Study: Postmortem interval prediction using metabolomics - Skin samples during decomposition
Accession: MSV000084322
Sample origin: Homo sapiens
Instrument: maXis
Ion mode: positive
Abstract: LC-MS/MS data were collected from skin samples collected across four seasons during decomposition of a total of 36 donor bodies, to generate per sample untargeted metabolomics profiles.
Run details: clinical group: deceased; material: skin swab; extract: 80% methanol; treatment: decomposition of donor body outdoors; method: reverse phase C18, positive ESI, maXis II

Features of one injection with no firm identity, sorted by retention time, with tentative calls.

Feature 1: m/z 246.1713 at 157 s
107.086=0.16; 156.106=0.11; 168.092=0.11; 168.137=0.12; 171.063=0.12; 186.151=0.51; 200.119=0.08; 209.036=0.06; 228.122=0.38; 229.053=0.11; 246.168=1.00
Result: Tentative composition C12H24NO4+. A better scan would help confirm this.

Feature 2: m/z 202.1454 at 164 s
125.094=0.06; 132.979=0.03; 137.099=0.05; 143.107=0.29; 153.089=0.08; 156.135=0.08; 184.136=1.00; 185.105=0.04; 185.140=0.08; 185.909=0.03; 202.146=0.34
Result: Tentative composition C10H20NO3+. A better scan would help confirm this.

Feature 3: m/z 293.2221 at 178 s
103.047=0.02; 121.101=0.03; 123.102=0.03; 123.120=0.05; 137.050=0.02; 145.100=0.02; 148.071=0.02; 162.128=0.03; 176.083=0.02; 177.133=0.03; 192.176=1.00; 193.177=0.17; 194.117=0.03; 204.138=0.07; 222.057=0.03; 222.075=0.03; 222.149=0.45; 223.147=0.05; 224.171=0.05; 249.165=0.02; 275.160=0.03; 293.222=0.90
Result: Formula candidates: C17H29N2O2+ (55% of fragment height). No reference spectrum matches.

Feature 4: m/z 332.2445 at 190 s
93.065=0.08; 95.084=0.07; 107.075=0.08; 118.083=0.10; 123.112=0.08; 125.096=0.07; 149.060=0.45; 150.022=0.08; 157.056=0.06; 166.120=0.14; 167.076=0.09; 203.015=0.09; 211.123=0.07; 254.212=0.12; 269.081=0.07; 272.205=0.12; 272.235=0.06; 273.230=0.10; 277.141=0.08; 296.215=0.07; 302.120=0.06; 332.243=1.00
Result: Tentative composition C17H34NO5+. A better scan would help confirm this.

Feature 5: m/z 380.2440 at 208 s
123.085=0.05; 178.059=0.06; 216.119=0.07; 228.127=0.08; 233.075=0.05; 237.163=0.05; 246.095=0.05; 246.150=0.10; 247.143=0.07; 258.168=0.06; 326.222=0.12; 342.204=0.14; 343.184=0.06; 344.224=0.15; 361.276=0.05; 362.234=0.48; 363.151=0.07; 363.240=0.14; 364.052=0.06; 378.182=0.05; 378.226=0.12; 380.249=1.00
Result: Mass differences fit H2O to 362.234, 2 H2O to 344.224. No formula scored well. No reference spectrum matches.

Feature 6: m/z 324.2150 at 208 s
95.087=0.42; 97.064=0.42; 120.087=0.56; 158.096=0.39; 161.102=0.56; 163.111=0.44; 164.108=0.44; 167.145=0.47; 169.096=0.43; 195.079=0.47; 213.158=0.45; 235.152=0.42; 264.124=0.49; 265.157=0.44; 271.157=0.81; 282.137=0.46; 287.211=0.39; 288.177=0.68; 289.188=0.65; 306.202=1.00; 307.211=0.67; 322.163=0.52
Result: Tentative composition C18H30NO4+. A better scan would help confirm this.

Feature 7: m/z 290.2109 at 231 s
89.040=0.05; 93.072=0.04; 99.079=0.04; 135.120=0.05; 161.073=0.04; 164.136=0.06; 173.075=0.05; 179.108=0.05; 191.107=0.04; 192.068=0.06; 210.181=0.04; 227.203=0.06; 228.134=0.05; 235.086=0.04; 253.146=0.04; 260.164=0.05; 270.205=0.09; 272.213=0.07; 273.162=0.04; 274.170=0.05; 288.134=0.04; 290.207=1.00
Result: Mass differences fit HF to 270.205. No formula scored well. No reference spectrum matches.

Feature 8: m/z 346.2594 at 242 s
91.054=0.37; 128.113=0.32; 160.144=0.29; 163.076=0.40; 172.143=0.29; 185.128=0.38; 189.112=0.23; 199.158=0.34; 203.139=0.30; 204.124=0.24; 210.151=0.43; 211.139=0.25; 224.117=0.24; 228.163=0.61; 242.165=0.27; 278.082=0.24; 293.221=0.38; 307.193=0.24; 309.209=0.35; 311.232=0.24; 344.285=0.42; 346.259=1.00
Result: Composition C18H36NO5+; not identified further. A better scan would help confirm this. Much of the strong signal is not assigned to this ion.

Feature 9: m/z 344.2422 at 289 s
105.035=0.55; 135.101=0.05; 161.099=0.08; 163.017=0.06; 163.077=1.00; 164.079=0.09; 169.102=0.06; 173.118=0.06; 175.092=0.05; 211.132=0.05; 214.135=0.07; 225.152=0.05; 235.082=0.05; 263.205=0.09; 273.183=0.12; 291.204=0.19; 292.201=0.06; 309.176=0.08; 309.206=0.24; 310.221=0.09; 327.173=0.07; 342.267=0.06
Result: Tentative composition C18H34NO5+. Estimated probability 0.55.
Peak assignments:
309.206 C18H29O4+ loss of H2O + NH3
273.183 C18H25O2+ loss of H9NO3
211.132 C12H19O3+
173.118 C9H17O3+
169.102 C13H13+
163.077 C10H11O2+
135.101 C6H15O3+
105.035 C7H5O+

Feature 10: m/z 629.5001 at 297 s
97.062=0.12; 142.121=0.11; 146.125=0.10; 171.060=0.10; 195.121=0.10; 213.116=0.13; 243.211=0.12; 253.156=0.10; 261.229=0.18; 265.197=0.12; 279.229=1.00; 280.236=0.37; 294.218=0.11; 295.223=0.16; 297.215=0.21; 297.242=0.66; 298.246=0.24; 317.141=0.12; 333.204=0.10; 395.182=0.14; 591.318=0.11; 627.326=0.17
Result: Composition C36H69O8+; not identified further. A better scan would help confirm this.

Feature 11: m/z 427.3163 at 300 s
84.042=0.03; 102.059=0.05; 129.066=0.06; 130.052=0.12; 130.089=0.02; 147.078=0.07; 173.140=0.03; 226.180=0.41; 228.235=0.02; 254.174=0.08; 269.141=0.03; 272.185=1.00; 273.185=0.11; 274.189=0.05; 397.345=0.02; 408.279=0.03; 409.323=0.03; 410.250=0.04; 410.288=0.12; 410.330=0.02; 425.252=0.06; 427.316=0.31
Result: Mass differences fit NH3 to 410.288. Formula candidates: C23H43N2O5+ (65% of fragment height). Under C23H43N2O5+: main product ions: 410.288 C23H40NO5+, 272.185 C14H26NO4+, 254.174 C14H24NO3+, 226.180 C13H24NO2+, 147.078 C5H11N2O3+, 130.052 C5H8NO3+, 129.066 C5H9N2O2+. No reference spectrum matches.

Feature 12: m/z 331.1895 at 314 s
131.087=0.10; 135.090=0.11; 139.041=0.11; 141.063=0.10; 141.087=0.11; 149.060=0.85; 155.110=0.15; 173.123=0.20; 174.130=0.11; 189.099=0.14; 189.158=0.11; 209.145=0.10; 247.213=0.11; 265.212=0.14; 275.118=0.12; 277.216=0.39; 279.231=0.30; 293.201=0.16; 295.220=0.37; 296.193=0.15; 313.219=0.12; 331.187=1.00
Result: Tentative composition C18H28NaO4+. This ion alone may not settle the call. Much of the strong signal is not assigned to this ion.

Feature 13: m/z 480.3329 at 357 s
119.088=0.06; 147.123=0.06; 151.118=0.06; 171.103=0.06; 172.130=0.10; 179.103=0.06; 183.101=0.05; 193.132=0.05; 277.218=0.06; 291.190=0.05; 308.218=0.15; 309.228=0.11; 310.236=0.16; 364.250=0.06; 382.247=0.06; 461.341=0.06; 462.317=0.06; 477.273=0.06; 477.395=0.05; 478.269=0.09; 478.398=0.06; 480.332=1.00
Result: By mass alone: 147.123 C5H15N4O+. No formula scored well. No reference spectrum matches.

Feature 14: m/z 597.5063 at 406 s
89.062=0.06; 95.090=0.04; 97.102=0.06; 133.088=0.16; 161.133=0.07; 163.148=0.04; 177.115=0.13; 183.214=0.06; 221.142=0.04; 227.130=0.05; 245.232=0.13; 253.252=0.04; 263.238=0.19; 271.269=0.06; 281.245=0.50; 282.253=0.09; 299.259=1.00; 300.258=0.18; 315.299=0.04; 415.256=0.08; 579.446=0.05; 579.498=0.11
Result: Tentative composition C36H69O6+. Estimated probability 0.58.
Peak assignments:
579.498 C36H67O5+ loss of H2O
299.259 C18H35O3+
281.245 C18H33O2+
263.238 C18H31O+
253.252 C17H33O+
227.130 C12H19O4+
163.148 C12H19+
161.133 C12H17+
97.102 C7H13+

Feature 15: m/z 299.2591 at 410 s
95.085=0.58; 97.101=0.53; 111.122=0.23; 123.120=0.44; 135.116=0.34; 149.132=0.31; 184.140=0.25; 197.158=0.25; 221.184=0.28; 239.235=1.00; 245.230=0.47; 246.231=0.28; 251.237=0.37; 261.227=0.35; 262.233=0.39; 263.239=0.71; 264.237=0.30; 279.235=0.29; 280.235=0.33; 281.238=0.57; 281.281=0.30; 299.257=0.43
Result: Tentative composition C18H35O3+. Much of the strong signal is not assigned to this ion.
